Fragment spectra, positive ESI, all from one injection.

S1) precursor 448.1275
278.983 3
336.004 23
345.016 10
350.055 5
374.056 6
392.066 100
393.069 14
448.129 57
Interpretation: Reads as metal adduct ion. (p = 0.50). RT 444 s.

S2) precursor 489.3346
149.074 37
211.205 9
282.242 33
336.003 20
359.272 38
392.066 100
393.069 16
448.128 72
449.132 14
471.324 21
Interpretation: Likely formula C25H48N2O5S ([M+H]+, ion C25H49N2O5S+). Some main peaks are unassigned, so the spectrum may be mixed. RT 444 s.

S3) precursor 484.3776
81.070 14 C6H9+
95.085 10 C7H11+
109.101 12 C8H13+
135.117 8 C10H15+
165.091 100 C10H13O2+
205.122 17 C13H17O2+
217.122 59 C14H17O2+
219.138 9 C14H19O2+
231.138 8 C15H19O2+
423.325 15 C29H43O2+ loss of C2H7NO
Interpretation: Ion formula probably C31H50NO3+. (p = 0.67). RT 445 s.

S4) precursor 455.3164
69.070 38 C5H9+
81.070 36 C6H9+
85.065 93 C5H9O+
95.085 32 C7H11+
99.080 29 C6H11O+
109.101 52 C8H13+
113.060 48 C6H9O2+
173.096 34 C12H13O+
301.216 32 C20H29O2+ loss of C9H14O2
455.317 100 C29H43O4+ (precursor)
Interpretation: Ion formula probably C29H43O4+. (p = 0.79). RT 445 s.

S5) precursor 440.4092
62.060 17 C2H8NO+
102.091 16 C5H12NO+
196.097 14
201.164 32 C15H21+
283.263 43 C18H35O2+ loss of C9H19NO
300.289 11 C18H38NO2+ loss of C9H16O
340.320 68 C21H42NO2+ loss of C6H12O
341.324 9
400.248 17
440.409 100 C27H54NO3+ (precursor)
Interpretation: Ion formula probably C27H54NO3+. (p = 0.56). RT 446 s.
Candidates for C27H53NO3 [M+H]+, with the chance of each: CCCCCCCCCCCCCCCC(=O)OCCN1C(C)(C)CC(O)CC1(C)C (in silico), p=14%; something else, p=86%

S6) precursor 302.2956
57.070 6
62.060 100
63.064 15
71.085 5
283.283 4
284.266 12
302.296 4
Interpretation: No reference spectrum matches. No formula scored well. Low-mass fragments fit 62.060 C2H8NO+, 57.070 C4H9+. RT 447 s.

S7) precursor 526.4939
72.081 3
156.138 69 C9H18NO+
157.142 3
170.154 4 C10H20NO+
184.169 44 C11H22NO+
200.164 6 C11H22NO2+
326.305 3 C20H40NO2+
354.336 4 C22H44NO2+ loss of C9H20N2O
509.467 3 C31H61N2O3+ loss of NH3
526.494 100 C31H64N3O3+ (precursor)
Interpretation: Ion formula probably C31H64N3O3+. A better scan would help confirm this. (p = 0.69). RT 447 s.

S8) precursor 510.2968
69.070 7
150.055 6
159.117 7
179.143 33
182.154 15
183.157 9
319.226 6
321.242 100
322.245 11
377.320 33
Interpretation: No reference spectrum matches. Candidate ion formulas, none certain: C27H45NO6P+, score 0.30. Low-mass fragments fit 159.117 C12H15+, 69.070 C5H9+. RT 449 s.

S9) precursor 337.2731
55.054 32 C4H7+
57.034 29 C3H5O+
62.060 31
67.054 74 C5H7+
69.070 60 C5H9+
81.070 100 C6H9+
83.085 43 C6H11+
95.085 90 C7H11+
97.101 28 C7H13+
109.101 43 C8H13+
Interpretation: Tentatively the lipid MG 18:2 (C21H38O4, [M+H-H2O]+). (p = 0.70). RT 449 s.

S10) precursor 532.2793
212.045 72 C8H12ClNNaO2+
253.071 6
321.242 8 C20H33O3+
330.167 11 C17H25NNaO4+
332.183 16 C17H27NNaO4+
343.224 100 C20H32NaO3+ loss of C8H12ClNO2
344.227 11
456.310 8 C28H42NO4+ loss of H2ClNaO
496.303 55 C28H43NNaO5+ loss of HCl
497.306 9
Interpretation: Ion formula probably C28H44ClNNaO5+. (p = 0.65). RT 449 s.

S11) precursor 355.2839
67.054 54 C5H7+
81.070 91 C6H9+
83.085 38 C6H11+
95.085 94 C7H11+
109.101 63 C8H13+
121.101 38
123.117 42 C9H15+
245.226 86 C18H29+ loss of C3H10O4
263.237 100 C18H31O+ loss of C3H8O3
337.273 66 C21H37O3+ loss of H2O
Interpretation: Likely formula C21H38O4 ([M+H]+, ion C21H39O4+). (p = 0.97). RT 450 s.

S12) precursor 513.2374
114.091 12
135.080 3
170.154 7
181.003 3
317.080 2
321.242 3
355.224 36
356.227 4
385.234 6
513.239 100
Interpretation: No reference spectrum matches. No formula scored well. Low-mass fragments fit 170.154 C10H20NO+, 135.080 C9H11O+, 114.091 C6H12NO+. RT 451 s.

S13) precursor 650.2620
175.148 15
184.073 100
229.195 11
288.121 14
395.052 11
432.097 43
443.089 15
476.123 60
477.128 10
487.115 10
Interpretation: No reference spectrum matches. No formula scored well. RT 453 s.

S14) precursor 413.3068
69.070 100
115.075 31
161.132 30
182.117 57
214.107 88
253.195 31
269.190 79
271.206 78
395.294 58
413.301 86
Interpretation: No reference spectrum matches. No formula scored well. Low-mass fragments fit 161.132 C12H17+, 115.075 C6H11O2+, 69.070 C5H9+. RT 453 s.

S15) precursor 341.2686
69.070 68 C5H9+
81.070 100 C6H9+
83.085 74 C6H11+
86.060 54
95.085 95 C7H11+
97.101 73 C7H13+
109.101 62 C8H13+
263.237 73 C18H31O+ loss of C2H6O3
280.263 65
323.257 60 C20H35O3+ loss of H2O
Interpretation: Likely formula C20H36O4 ([M+H]+, ion C20H37O4+). (p = 0.70). RT 454 s.

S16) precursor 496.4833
113.096 4 C7H13O+
170.154 96 C10H20NO+
171.157 6
299.070 4
310.310 8 C20H40NO+ loss of C10H22N2O
330.167 11
332.183 13
456.168 5
479.313 6
496.483 100 C30H62N3O2+ (precursor)
Interpretation: Likely formula C30H61N3O2 ([M+H]+, ion C30H62N3O2+). Class: Fatty Acyls. (p = 0.88). RT 455 s.
Candidates for C30H61N3O2 [M+H]+, with the chance of each: CCCCCCCCCCCCCCCC(=O)NCCCCNCCCNC(=O)CCCCCC (in silico), p=11%; something else, p=89%

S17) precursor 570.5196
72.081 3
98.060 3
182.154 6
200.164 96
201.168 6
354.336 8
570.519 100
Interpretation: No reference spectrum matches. Candidate ion formulas, none certain: C33H68N3O4+, score 0.26. RT 455 s.

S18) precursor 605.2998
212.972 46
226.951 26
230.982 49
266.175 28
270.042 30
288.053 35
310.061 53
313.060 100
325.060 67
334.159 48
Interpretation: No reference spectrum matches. Candidate ion formulas, none certain: C30H45N4O7S+, score 0.09. RT 455 s.

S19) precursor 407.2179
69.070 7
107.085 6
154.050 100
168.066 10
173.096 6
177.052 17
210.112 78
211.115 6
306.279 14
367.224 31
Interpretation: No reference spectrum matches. No formula scored well. Low-mass fragments fit 168.066 C8H10NO3+, 154.050 C7H8NO3+, 107.085 C8H11+, 69.070 C5H9+. RT 456 s.

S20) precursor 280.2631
67.054 58 C5H7+
69.070 42 C5H9+
81.070 93 C6H9+ loss of C12H25NO
83.085 45 C6H11+ loss of C12H23NO
95.085 100 C7H11+ loss of C11H23NO
109.101 67 C8H13+ loss of C10H21NO
123.117 36 C9H15+ loss of C9H19NO
245.226 49 C18H29+ loss of H2O + NH3
263.237 71 C18H31O+ loss of NH3
280.264 67 C18H34NO+ (precursor)
Interpretation: Tentatively the lipid FA 18:2 amide (C18H33NO, [M+H]+). (p = 0.66). RT 457 s.

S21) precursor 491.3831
69.070 34 C5H9+
81.070 30 C6H9+
86.060 53 C4H8NO+
95.086 32 C7H11+
197.128 59 C10H17N2O2+
235.144 35 C13H19N2O2+
276.268 39 C19H34N+
294.279 84 C19H36NO+ loss of C10H15NO3
449.302 54
450.306 100
Interpretation: Ion formula C29H51N2O4+; adduct and structure open. (p = 0.95). RT 459 s.

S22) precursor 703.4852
60.045 14 C2H6NO+
88.076 57 C4H10NO+
102.055 17 C4H8NO2+
184.060 20 C8H10NO4+
316.284 18 C18H38NO3+
342.300 45 C20H40NO3+
344.185 100 C20H26NO4+
362.195 17 C20H28NO5+
566.419 26 C34H54N4O3+•
703.483 63 C35H67N4O10+ (precursor)
Interpretation: Ion formula probably C35H67N4O10+. This ion alone may not settle the call. (p = 0.57). RT 461 s.

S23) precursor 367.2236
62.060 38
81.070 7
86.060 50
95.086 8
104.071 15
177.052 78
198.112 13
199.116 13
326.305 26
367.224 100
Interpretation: Likely formula C22H32O3 ([M+Na]+, ion C22H32NaO3+). RT 462 s.

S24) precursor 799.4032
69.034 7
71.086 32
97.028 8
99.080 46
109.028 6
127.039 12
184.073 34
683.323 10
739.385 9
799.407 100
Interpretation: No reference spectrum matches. No formula scored well. Low-mass fragments fit 127.039 C6H7O3+, 109.028 C6H5O2+, 99.080 C6H11O+, 97.028 C5H5O2+, 71.086 C5H11+, 69.034 C4H5O+. RT 462 s.

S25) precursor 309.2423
55.055 47 C4H7+
67.054 50 C5H7+
69.070 87 C5H9+
71.086 56 C5H11+
81.070 69 C6H9+
83.085 68 C6H11+
95.085 62 C7H11+
99.080 51 C6H11O+
151.112 51 C10H15O+ loss of C9H18O2
277.216 100 C18H29O2+ loss of CH4O
Interpretation: Tentatively the lipid FA 18:3;O methyl ester (C19H32O3, [M+H]+). (p = 0.62). RT 463 s.

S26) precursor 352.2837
67.054 27 C5H7+
72.044 28 C3H6NO+
81.070 52 C6H9+
83.085 20 C6H11+
90.055 57 C3H8NO2+
95.085 47 C7H11+
109.101 30 C8H13+
123.117 21 C9H15+
306.279 100 C20H36NO+ loss of CH2O2
335.295 21
Interpretation: Tentatively the lipid FA 18:2 amide of alanine (C21H37NO3, [M+H]+). (p = 0.54). RT 463 s.

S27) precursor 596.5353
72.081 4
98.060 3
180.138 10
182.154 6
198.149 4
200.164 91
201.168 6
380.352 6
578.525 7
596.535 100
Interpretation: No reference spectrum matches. Candidate ion formulas, none certain: C35H70N3O4+, score 0.44. RT 464 s.

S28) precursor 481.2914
69.070 2 C5H9+
81.070 2 C6H9+
84.081 2
95.085 2 C7H11+
194.117 2
265.273 2
283.283 3
355.224 31 C21H32NaO3+ loss of C7H10O2
356.227 5
481.292 100 C28H42NaO5+ (precursor)
Interpretation: Likely formula C28H42O5 ([M+Na]+, ion C28H42NaO5+). Class: Prenol lipids. A better scan would help confirm this. (p = 0.75). RT 464 s.
Candidates for C28H42O5 [M+Na]+, with the chance of each: Chaxine B, CC(C)C(C)C=CC(C)C1CCC2C(=CC(=O)OC3(C)CCC(O)CC3=O)C(=O)CCC21C, p=16%; something else, p=84%

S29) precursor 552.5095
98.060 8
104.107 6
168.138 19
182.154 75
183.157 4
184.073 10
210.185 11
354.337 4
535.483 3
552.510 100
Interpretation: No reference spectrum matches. Candidate ion formulas, none certain: C33H66N3O3+, score 0.90. If right, neutral C33H65N3O3, [M+H]+. Under C33H66N3O3+: peaks explained: 535.483 C33H63N2O3+, 354.337 C22H44NO2+, 210.185 C13H24NO+, 182.154 C11H20NO+, 168.138 C10H18NO+, 104.107 C5H14NO+, 98.060 C5H8NO+. RT 468 s.

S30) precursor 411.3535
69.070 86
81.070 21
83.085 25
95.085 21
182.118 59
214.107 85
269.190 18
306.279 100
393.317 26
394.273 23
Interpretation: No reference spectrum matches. No formula scored well. Low-mass fragments fit 95.085 C7H11+, 83.085 C6H11+, 81.070 C6H9+, 69.070 C5H9+. RT 469 s.

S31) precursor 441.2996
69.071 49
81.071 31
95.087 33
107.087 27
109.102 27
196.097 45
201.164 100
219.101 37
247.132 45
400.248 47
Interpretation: Ion formula C28H41O4+; adduct and structure open. A better scan would help confirm this. RT 469 s.

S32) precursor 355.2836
67.054 24 C5H7+
81.070 50 C6H9+
83.085 25 C6H11+
90.055 100
95.085 51 C7H11+
109.101 35 C8H13+
121.101 26
245.226 36 C18H29+ loss of C3H10O4
263.237 41 C18H31O+ loss of C3H8O3
314.248 27
Interpretation: Ion formula C21H39O4+; adduct and structure open. (p = 1.00). RT 472 s.

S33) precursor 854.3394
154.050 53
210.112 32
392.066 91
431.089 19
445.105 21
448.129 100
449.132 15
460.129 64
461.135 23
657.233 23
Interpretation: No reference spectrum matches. No formula scored well. Low-mass fragments fit 154.050 C7H8NO3+. RT 472 s.

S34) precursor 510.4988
72.081 3 C4H10N+
127.112 3 C8H15O+
156.138 35 C9H18NO+
170.154 4 C10H20NO+
184.170 70 C11H22NO+
185.173 4
310.310 6 C20H40NO+
321.242 3
493.473 3 C31H61N2O2+ loss of NH3
510.499 100 C31H64N3O2+ (precursor)
Interpretation: Likely formula C31H63N3O2 ([M+H]+, ion C31H64N3O2+). Class: Fatty Acyls. (p = 0.74). RT 473 s.

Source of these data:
Source: Alternaria
MS platform: Q Exactive
Method: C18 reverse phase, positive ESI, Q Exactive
Time: 3 weeks
Material: fungal culture extract
Extract: ethyl acetate
Title: Chemical and Genetic Fungal Diversity
